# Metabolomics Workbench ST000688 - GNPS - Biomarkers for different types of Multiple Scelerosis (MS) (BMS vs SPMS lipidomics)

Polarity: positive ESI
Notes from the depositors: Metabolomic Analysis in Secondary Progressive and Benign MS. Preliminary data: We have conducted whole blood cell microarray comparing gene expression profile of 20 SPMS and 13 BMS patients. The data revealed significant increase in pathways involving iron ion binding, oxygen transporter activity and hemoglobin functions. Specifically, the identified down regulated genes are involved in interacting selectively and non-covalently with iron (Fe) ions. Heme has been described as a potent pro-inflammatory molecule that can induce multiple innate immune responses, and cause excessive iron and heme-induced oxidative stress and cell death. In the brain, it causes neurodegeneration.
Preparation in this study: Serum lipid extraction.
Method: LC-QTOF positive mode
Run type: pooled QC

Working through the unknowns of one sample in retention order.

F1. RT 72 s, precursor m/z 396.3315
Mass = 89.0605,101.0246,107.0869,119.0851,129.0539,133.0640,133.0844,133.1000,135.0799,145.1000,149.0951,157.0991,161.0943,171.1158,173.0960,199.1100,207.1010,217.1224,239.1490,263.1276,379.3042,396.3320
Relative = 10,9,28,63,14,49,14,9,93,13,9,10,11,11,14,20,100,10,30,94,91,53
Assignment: Likely formula C20H42O6 ([M+NH4]+, ion C20H46NO6+). Likely class: Organooxygen compounds.
Annotated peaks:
89.0605: C4H9O2+
119.0851: C9H11+
129.0539: C6H9O3+
133.0640: C9H9O+
133.1000: C10H13+
135.0799: C9H11O+
145.1000: C11H13+
149.0951: C10H13O+
171.1158: C13H15+
239.1490: C10H23O6+
379.3042: C20H43O6+ loss of NH3
396.3320: precursor
Structure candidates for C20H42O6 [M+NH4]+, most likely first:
2-[2-[2-[2-(2-decoxyethoxy)ethoxy]ethoxy]ethoxy]ethanol, CCCCCCCCCCOCCOCCOCCOCCOCCO: 0.47
something else: 0.53

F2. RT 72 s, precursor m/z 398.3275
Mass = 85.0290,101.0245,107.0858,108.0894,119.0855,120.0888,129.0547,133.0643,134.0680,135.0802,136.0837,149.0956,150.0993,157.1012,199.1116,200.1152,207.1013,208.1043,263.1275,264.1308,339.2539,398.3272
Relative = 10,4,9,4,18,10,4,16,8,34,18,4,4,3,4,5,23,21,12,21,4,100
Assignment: Ion formula probably C23H44NO4+.
Annotated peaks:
85.0290: C4H5O2+
107.0858: C8H11+
119.0855: C9H11+
129.0547: C6H9O3+
133.0643: C9H9O+
135.0802: C9H11O+
149.0956: C10H13O+
157.1012: C12H13+
199.1116: C14H15O+
207.1013: C12H15O3+
339.2539: C20H35O4+ loss of C3H9N
398.3272: precursor

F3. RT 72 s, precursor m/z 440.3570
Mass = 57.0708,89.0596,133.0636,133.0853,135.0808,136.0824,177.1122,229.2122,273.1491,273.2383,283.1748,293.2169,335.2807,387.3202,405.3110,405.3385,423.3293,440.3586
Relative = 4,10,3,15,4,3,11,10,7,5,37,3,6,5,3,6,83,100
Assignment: Tentatively CCCCCCCCCCOCCOCCOCCOCCOCCOCCO or a related isomer (C22H46O7, [M+NH4]+). Likely class: Organooxygen compounds.
Annotated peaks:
57.0708: C4H9+
89.0596: C4H9O2+
133.0636: C9H9O+
133.0853: C6H13O3+
135.0808: C9H11O+
177.1122: C8H17O4+
283.1748: C12H27O7+
335.2807: C18H39O5+
423.3293: C22H47O7+ loss of NH3
440.3586: precursor
Structure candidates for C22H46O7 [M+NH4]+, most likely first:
CCCCCCCCCCOCCOCCOCCOCCOCCOCCO: 0.58
CC(C)CCCCCCCOCCOCCOCCOCCOCCOCCO: 0.05
CCCCCC(CCC)COCCOCCOCCOCCOCCOCCO: 0.03
something else: 0.34

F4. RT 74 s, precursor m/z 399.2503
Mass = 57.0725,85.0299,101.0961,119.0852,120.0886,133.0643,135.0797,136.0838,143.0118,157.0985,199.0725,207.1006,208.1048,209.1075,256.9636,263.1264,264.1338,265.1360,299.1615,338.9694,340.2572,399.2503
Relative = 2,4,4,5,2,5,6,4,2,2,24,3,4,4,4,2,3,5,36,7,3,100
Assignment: Tentatively Tri(butoxyethyl)phosphate, CCCCOCCOP(=O)(OCCOCCCC)OCCOCCCC (C18H39O7P, [M+H]+).
Annotated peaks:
101.0961: C6H13O+
119.0852: C9H11+
133.0643: C9H9O+
135.0797: C9H11O+
199.0725: C6H16O5P+
207.1006: C12H15O3+
299.1615: C12H28O6P+
399.2503: precursor
Structure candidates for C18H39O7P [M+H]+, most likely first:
Tri(butoxyethyl)phosphate, CCCCOCCOP(=O)(OCCOCCCC)OCCOCCCC: 0.70
tris[1-(2-methylpropoxy)ethyl] phosphate, CC(C)COC(C)OP(=O)(OC(C)OCC(C)C)OC(C)OCC(C)C: 0.05
something else: 0.25

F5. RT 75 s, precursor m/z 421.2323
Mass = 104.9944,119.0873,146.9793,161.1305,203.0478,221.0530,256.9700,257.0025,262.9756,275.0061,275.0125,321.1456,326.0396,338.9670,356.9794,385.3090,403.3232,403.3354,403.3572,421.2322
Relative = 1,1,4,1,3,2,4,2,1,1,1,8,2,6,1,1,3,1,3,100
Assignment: [M+Na]+ of C18H39O7P; probably Tri(butoxyethyl)phosphate, CCCCOCCOP(=O)(OCCOCCCC)OCCOCCCC or a near isomer.

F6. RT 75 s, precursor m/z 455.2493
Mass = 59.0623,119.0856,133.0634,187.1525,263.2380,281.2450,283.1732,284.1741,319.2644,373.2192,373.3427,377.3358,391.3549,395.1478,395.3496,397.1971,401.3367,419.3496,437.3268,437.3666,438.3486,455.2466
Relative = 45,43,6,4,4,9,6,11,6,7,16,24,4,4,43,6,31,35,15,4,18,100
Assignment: Fragments with one fitting formula: 119.0856 C9H11+.

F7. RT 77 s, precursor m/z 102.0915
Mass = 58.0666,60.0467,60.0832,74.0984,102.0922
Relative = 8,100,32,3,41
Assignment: Ion formula probably C5H12NO+.

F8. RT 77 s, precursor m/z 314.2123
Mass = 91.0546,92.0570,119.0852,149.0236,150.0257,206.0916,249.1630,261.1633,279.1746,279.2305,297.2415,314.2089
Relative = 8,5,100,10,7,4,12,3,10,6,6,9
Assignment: Formula candidates: C20H28NO2+, score 0.59. If right, neutral C20H27NO2, [M+H]+. Assuming C20H28NO2+: main product ions: 279.1746 C20H23O+, 249.1630 C19H21+, 119.0852 C9H11+, 91.0546 C7H7+.

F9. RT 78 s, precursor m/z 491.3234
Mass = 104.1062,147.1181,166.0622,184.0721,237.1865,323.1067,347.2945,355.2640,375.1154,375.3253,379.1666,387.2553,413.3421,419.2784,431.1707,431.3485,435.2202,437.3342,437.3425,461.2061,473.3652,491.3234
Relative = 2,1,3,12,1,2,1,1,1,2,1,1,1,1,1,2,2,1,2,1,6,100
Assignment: A weak lead: SM 19:2;O2, C24H47N2O6P, [M+H]+.
Annotated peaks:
104.1062: C5H14NO+
166.0622: C5H13NO3P+
184.0721: C5H15NO4P+
237.1865: C15H25O2+
347.2945: C23H39O2+
491.3234: precursor

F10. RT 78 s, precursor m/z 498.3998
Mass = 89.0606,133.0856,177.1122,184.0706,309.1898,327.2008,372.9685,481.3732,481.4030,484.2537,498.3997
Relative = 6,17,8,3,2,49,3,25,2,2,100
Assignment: Likely formula C25H52O8 ([M+NH4]+, ion C25H56NO8+). Likely class: Organooxygen compounds.
Annotated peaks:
89.0606: C4H9O2+
133.0856: C6H13O3+
177.1122: C8H17O4+
327.2008: C14H31O8+
481.3732: C25H53O8+ loss of NH3
498.3997: precursor
Structure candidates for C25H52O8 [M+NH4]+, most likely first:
CCCCCCCCCCCOCCOCCOCCOCCOCCOCCOCCO: 0.30
CCCCCCCCCC(C)OCCOCCOCCOCCOCCOCCOCCO (in silico): 0.06
something else: 0.64

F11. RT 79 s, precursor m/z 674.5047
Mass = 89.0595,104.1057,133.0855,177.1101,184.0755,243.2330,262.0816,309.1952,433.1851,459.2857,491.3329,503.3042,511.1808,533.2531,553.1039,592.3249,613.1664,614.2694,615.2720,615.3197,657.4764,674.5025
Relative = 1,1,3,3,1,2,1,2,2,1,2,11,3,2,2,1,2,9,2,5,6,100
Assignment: Ion formula probably C33H72NO12+. This spectrum alone may not be enough to confirm it.

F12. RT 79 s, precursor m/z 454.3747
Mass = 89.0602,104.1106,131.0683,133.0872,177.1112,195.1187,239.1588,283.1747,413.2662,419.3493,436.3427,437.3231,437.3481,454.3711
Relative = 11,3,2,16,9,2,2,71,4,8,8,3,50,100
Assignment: Tentatively CCCCCCCCCCCOCCOCCOCCOCCOCCOCCO or a related isomer (C23H48O7, [M+NH4]+). Likely class: Organooxygen compounds.
Annotated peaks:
89.0602: C4H9O2+
177.1112: C8H17O4+
283.1747: C12H27O7+
437.3481: C23H49O7+ loss of NH3
454.3711: precursor
Structure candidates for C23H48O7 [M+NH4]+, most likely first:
CCCCCCCCCCCOCCOCCOCCOCCOCCOCCO: 0.39
CCCCCCCCCC(C)OCCOCCOCCOCCOCCOCCO (in silico): 0.03
something else: 0.58

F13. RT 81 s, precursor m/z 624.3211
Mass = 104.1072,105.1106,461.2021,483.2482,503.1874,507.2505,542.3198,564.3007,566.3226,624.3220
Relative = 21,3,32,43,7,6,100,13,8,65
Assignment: Precursor loses C2H4O2 to 564.3007. Fragments with one fitting formula: 104.1072 C5H14NO+.

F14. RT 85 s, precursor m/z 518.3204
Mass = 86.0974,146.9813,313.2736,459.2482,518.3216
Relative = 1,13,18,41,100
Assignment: A weak lead: LPC 16:0, C24H50NO7P, [M+Na]+.
Annotated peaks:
146.9813: C2H5NaO4P+
313.2736: C19H37O3+
459.2482: C21H41NaO7P+ loss of C3H9N
518.3216: precursor

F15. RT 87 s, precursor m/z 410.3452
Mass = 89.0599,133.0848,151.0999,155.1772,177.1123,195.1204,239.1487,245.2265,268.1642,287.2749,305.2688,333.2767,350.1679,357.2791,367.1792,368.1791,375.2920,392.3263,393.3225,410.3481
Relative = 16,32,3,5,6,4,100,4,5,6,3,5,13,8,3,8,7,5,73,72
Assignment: Tentatively 2-[2-[2-[2-(2-undecoxyethoxy)ethoxy]ethoxy]ethoxy]ethanol, CCCCCCCCCCCOCCOCCOCCOCCOCCO or a related isomer (C21H44O6, [M+NH4]+). Likely class: Organooxygen compounds.
Annotated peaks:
239.1487: C10H23O6+
393.3225: C21H45O6+ loss of NH3
410.3481: precursor
Structure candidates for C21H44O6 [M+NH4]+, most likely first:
2-[2-[2-[2-(2-undecoxyethoxy)ethoxy]ethoxy]ethoxy]ethanol, CCCCCCCCCCCOCCOCCOCCOCCOCCO: 0.53
CCCCCCCCCC(C)OCCOCCOCCOCCOCCO: 0.06
CCCCCCCC(C)CCOCCOCCOCCOCCOCCO: 0.05
CCCCCCCCC(C)COCCOCCOCCOCCOCCO: 0.05
something else: 0.31

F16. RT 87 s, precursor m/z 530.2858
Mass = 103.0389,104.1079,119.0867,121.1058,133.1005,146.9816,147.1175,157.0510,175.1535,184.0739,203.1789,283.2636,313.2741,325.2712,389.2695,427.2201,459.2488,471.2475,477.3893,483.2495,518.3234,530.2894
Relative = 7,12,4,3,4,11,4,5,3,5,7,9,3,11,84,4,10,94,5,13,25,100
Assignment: Likely formula C26H44NO8P ([M+H]+, ion C26H45NO8P+). Likely class: Glycerophospholipids.
Annotated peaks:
103.0389: C4H7O3+
104.1079: C5H14NO+
133.1005: C10H13+
184.0739: C5H15NO4P+
203.1789: C15H23+
283.2636: C18H35O2+
389.2695: C24H37O4+
459.2488: C23H40O7P+ loss of C3H5NO
471.2475: C24H40O7P+ loss of C2H5NO
483.2495: C25H40O7P+ loss of CH5NO
530.2894: precursor

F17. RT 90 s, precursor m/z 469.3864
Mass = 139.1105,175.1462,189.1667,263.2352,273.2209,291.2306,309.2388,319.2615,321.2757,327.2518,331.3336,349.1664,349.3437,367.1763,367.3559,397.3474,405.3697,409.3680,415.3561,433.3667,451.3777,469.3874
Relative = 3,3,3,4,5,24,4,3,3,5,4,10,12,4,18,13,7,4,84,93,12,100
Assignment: Likely formula C28H52O5 ([M+H]+, ion C28H53O5+).
Annotated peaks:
327.2518: C19H35O4+
367.3559: C24H47O2+
397.3474: C28H45O+ loss of H8O4
405.3697: C27H49O2+ loss of CH2O2 + H2O
409.3680: C26H49O3+ loss of C2H4O2
415.3561: C28H47O2+ loss of 3 H2O
433.3667: C28H49O3+ loss of 2 H2O
451.3777: C28H51O4+ loss of H2O
469.3874: precursor

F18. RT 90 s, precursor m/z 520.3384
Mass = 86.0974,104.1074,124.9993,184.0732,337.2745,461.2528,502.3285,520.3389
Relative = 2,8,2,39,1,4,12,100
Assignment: A weak lead: LPC 18:2, C26H50NO7P, [M+H]+.
Annotated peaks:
86.0974: C5H12N+
104.1074: C5H14NO+
124.9993: C2H6O4P+
184.0732: C5H15NO4P+
502.3285: C26H49NO6P+ loss of H2O
520.3389: precursor

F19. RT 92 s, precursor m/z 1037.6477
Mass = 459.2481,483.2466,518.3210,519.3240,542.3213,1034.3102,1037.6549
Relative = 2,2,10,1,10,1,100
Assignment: Ion formula probably C50H100N2NaO14P2+. This ion alone may not settle the call.

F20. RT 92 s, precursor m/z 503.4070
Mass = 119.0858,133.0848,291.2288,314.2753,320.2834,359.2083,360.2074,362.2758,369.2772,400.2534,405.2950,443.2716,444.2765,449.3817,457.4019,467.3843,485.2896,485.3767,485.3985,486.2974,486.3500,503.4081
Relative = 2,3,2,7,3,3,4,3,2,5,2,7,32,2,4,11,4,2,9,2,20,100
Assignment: Ion formula probably C32H55O4+. This scan alone may not settle the call.

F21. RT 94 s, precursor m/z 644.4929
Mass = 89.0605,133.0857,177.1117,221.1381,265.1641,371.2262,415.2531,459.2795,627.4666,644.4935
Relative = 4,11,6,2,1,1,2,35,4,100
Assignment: Tentatively CCCCCCCCCCCCOCCOCCOCCOCCOCCOCCOCCOCCOCCOCCO or a related isomer (C32H66O11, [M+NH4]+). Likely class: Organooxygen compounds.
Annotated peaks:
89.0605: C4H9O2+
133.0857: C6H13O3+
177.1117: C8H17O4+
221.1381: C10H21O5+
415.2531: C18H39O10+
459.2795: C20H43O11+
627.4666: C32H67O11+ loss of NH3
644.4935: precursor
Structure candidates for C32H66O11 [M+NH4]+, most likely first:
CCCCCCCCCCCCOCCOCCOCCOCCOCCOCCOCCOCCOCCOCCO: 0.35
CCCCCCCCCCC(C)OCCOCCOCCOCCOCCOCCOCCOCCOCCOCCO (in silico): 0.03
something else: 0.62

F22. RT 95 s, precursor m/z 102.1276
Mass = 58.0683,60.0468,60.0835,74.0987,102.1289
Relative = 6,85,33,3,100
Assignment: Ion formula probably C6H16N+.
